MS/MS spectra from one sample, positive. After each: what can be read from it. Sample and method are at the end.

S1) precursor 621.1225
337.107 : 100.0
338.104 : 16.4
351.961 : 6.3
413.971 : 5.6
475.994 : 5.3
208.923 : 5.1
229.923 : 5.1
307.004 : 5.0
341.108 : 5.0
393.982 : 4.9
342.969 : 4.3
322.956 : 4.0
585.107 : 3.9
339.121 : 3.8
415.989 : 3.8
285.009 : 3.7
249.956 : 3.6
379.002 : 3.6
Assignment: Ion formula probably C25H29N6O7S3+. Elutes at 2.8 min.

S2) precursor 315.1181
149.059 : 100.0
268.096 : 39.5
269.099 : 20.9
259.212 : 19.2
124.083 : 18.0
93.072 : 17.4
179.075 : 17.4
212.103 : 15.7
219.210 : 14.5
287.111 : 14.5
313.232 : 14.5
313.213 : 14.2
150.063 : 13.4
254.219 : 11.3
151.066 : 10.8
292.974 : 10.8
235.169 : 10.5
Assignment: Formula candidates: C13H19N2O7+, score 0.08. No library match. Elutes at 5.8 min.

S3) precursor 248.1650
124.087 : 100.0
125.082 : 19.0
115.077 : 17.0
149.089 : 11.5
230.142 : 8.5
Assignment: Formula candidates: C15H22NO2+, score 0.41. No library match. Elutes at 7.4 min.

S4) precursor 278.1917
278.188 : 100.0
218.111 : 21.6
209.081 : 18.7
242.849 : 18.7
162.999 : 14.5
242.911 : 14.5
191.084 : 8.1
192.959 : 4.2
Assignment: Ion formula probably C20H24N+. This scan alone may not settle the call. Elutes at 7.9 min.

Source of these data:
MS platform: maXis
Preparation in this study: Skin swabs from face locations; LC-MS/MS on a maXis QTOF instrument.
Run type: pooled QC
Title: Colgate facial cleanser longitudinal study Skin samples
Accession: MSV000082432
